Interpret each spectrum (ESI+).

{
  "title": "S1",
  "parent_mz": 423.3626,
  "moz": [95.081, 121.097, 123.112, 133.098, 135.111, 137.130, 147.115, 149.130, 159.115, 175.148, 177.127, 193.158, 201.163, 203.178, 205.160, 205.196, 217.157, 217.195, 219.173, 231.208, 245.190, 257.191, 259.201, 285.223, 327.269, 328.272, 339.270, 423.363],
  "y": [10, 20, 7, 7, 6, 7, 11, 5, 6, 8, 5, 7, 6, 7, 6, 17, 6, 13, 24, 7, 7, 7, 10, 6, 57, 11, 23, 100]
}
Ion C30H47O+, likely [M+H]+ of C30H46O; structure open. RT = 6.0 min.
Peak assignments: 137.130 = C10H17+ | 147.115 = C11H15+ | 149.130 = C11H17+ | 159.115 = C12H15+ | 175.148 = C13H19+ | 177.127 = C12H17O+ | 193.158 = C13H21O+ | 201.163 = C15H21+ | 203.178 = C15H23+ | 205.196 = C15H25+ | 217.157 = C15H21O+ | 217.195 = C16H25+ | 219.173 = C15H23O+ | 231.208 = C17H27+ | 245.190 = C17H25O+ | 257.191 = C18H25O+ | 285.223 = C20H29O+ | 327.269 = C23H35O+ | 423.363 = C30H47O+ precursor

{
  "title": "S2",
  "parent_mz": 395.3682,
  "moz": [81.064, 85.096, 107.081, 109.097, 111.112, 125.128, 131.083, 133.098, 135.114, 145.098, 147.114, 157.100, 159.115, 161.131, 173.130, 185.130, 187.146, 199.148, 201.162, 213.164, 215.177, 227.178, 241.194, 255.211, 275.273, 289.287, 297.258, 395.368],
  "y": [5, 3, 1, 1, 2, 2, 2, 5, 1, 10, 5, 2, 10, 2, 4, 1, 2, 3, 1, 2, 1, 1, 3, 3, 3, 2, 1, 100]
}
Best ion formula, uncertain: C29H47+. RT = 6.0 min

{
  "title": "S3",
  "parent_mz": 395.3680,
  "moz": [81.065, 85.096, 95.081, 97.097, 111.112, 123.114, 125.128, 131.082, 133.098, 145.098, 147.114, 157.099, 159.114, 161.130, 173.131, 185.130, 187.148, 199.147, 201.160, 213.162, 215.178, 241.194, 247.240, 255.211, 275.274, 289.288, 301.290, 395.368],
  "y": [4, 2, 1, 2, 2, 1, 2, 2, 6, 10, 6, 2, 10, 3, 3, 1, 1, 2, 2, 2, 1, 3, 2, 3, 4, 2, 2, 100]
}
Best ion formula, uncertain: C29H47+. This scan alone may not settle the call. RT = 6.0 min

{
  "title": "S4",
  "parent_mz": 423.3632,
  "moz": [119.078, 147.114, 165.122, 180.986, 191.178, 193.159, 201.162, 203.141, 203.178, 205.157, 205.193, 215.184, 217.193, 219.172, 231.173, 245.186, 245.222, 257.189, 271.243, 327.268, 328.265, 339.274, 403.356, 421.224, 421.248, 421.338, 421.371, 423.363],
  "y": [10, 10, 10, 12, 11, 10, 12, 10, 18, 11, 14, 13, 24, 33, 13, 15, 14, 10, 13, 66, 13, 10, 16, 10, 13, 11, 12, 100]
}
Ion C30H47O+, likely [M+H]+ of C30H46O; structure open. This scan alone may not settle the call. RT = 6.0 min.
Peak assignments: 191.178 = C14H23+ | 193.159 = C13H21O+ | 201.162 = C15H21+ | 203.141 = C14H19O+ | 203.178 = C15H23+ | 205.157 = C14H21O+ | 205.193 = C15H25+ | 217.193 = C16H25+ | 219.172 = C15H23O+ | 231.173 = C16H23O+ | 245.186 = C17H25O+ | 257.189 = C18H25O+ | 271.243 = C20H31+ | 327.268 = C23H35O+ | 423.363 = C30H47O+ precursor

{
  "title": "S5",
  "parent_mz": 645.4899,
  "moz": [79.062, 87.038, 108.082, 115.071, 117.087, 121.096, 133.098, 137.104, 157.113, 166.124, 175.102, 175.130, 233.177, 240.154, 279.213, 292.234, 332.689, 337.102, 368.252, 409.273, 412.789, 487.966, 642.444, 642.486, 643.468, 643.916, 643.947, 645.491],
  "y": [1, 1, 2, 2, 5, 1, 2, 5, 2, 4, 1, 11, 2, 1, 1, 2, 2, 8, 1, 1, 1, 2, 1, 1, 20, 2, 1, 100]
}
The ion is C34H70NaO9+. Another ion of the same compound would help confirm this. RT = 6.1 min

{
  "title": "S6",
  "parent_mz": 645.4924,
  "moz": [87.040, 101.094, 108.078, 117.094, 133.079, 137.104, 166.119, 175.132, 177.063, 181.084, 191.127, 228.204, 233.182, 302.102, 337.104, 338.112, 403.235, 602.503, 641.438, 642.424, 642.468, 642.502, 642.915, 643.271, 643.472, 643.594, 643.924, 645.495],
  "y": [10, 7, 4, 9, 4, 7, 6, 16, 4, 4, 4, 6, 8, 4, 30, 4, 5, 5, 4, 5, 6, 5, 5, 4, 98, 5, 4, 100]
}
The ion is C34H70NaO9+. Another ion of the same compound would help confirm this. RT = 6.1 min

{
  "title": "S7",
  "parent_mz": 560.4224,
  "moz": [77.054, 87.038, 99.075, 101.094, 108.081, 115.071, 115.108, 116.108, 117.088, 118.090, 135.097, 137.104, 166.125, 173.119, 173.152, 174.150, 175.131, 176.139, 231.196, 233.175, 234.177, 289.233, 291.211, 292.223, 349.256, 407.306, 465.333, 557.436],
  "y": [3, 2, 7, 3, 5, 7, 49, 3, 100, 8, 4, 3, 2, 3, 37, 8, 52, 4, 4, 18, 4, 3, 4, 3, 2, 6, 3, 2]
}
Fragments with one fitting formula: 174.150 C9H20NO2+, 108.081 C7H10N+. RT = 6.1 min

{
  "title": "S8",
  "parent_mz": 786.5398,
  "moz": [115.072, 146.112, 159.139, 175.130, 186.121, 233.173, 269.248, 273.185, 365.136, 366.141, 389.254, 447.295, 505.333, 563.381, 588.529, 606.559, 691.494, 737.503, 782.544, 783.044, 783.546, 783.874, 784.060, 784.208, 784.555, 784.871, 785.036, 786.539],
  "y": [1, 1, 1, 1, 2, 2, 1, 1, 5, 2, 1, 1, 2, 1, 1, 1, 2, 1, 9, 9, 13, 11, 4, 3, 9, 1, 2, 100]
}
Best ion formula, uncertain: C46H77NO7P+. Another ion of the same compound would help confirm this. RT = 6.2 min

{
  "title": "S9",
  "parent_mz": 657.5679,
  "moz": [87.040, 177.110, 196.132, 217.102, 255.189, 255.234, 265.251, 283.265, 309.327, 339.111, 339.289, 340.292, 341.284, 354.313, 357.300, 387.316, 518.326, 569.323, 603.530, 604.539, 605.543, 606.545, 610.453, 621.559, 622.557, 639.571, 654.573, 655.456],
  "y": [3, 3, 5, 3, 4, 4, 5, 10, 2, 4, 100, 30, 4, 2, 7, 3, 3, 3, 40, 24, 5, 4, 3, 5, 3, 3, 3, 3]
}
Best ion formula, uncertain: C39H77O7+. RT = 6.2 min.
Peak assignments: 265.251 = C18H33O+ | 283.265 = C18H35O2+ | 339.289 = C21H39O3+ | 357.300 = C21H41O4+ | 603.530 = C39H71O4+

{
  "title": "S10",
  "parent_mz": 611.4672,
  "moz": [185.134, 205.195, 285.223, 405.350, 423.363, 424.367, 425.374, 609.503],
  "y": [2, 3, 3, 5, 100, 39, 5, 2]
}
Ion C39H63O5+, likely [M+H]+ of C39H62O5; structure open. Class: Prenol lipids. RT = 6.2 min.
Peak assignments: 405.350 = C30H45+ | 423.363 = C30H47O+ | 425.374 = C30H49O+

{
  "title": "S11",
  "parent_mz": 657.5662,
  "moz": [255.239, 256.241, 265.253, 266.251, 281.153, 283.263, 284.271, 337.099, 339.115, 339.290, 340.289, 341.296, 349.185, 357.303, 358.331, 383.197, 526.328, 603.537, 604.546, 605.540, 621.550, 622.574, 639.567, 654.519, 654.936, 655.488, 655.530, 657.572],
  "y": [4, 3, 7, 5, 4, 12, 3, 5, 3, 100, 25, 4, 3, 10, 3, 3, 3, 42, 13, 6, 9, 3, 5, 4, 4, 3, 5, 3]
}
Best ion formula, uncertain: C39H77O7+. RT = 6.2 min.
Peak assignments: 265.253 = C18H33O+ | 283.263 = C18H35O2+ | 339.290 = C21H39O3+ | 603.537 = C39H71O4+

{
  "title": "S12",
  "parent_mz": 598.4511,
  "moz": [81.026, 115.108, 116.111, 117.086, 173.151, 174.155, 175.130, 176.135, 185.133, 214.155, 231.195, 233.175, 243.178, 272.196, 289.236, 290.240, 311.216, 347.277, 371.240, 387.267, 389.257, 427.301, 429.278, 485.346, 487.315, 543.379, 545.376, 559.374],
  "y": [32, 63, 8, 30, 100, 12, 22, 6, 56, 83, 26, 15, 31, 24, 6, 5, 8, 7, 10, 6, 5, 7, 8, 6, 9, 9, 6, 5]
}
Best ion formula, uncertain: C30H64NO10+. This scan alone may not settle the call. Some main peaks are unassigned, so the spectrum may be mixed. RT = 6.3 min

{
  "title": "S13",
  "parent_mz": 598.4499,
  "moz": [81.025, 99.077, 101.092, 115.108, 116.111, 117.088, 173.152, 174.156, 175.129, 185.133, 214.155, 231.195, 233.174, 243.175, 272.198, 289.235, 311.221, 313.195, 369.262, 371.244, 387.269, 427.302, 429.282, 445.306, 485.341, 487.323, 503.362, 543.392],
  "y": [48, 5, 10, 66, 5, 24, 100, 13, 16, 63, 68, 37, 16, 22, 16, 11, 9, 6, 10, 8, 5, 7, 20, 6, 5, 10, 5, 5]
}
Ion C30H64NO10+, likely [M+NH4]+ of C30H60O10; structure open. RT = 6.3 min.
Peak assignments: 173.152 = C10H21O2+ | 185.133 = C14H17+ | 231.195 = C13H27O3+ | 233.174 = C12H25O4+ | 243.175 = C17H23O+ | 272.198 = C18H26NO+ | 289.235 = C16H33O4+ | 311.221 = C18H31O4+ | 485.341 = C27H49O7+

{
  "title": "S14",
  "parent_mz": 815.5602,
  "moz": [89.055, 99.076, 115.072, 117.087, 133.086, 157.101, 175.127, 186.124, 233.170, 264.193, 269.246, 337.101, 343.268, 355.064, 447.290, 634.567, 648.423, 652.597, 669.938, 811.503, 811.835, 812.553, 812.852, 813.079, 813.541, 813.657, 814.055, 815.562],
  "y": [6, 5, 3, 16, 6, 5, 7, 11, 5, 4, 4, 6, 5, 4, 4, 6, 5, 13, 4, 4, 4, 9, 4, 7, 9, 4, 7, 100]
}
Best ion formula, uncertain: C46H81NaO8P+. Another ion of the same compound would help confirm this. RT = 6.3 min

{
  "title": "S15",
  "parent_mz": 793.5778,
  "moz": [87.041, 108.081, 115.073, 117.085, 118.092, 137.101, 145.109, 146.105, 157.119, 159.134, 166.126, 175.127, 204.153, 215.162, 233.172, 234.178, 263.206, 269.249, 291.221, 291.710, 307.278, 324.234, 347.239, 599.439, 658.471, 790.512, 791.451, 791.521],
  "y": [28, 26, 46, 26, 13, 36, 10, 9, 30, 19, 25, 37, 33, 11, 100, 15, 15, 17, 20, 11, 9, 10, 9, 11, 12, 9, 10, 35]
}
Best ion formula, uncertain: C44H83NaO8P+. Another ion of the same compound would help confirm this. Some main peaks are unassigned, so the spectrum may be mixed. RT = 6.3 min

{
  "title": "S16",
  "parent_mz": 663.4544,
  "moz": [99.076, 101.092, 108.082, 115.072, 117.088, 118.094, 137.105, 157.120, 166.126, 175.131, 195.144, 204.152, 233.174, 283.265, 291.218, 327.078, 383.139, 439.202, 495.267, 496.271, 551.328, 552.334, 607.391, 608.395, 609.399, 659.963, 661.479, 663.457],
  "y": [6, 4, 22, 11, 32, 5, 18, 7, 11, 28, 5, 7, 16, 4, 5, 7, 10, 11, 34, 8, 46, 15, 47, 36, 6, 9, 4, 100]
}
Tentatively Tris(2,4-di-tert-butylphenyl)phosphate, CC(C)(C)c1ccc(OP(=O)(Oc2ccc(C(C)(C)C)cc2C(C)(C)C)Oc2ccc(C(C)(C)C)cc2C(C)(C)C)c(C(C)(C)C)c1 (C42H63O4P, [M+H]+). RT = 6.3 min

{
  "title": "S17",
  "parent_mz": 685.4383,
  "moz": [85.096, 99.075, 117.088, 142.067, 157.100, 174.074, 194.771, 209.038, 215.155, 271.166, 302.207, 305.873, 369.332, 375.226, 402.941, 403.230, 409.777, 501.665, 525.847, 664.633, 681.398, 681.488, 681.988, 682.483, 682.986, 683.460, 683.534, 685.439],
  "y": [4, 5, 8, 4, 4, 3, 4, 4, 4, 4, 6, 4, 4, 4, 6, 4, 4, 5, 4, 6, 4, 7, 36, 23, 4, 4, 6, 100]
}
The ion is C42H63NaO4P+. Another ion of the same compound would help confirm this. RT = 6.3 min

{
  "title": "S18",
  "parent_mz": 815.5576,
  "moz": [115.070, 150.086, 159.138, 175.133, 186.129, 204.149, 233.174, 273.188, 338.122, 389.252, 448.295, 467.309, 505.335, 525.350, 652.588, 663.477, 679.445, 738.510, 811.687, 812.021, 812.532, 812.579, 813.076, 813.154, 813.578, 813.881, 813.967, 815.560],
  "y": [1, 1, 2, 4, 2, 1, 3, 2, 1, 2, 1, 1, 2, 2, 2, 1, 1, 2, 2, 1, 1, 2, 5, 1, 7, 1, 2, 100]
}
Best ion formula, uncertain: C46H81NaO8P+. Another ion of the same compound would help confirm this. RT = 6.3 min

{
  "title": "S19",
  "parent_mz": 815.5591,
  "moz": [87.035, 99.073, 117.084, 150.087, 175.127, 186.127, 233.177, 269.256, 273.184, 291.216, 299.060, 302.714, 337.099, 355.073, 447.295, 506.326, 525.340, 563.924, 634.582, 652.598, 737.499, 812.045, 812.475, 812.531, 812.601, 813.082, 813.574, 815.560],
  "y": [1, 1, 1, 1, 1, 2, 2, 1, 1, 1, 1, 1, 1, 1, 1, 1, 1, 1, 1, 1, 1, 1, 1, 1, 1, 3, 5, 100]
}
Best ion formula, uncertain: C46H81NaO8P+. Another ion of the same compound would help confirm this. RT = 6.4 min

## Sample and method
Sample origin: Homo sapiens
Instrument: maXis
Clinical group: healthy
Material: skin
Study: DrugMetabolism
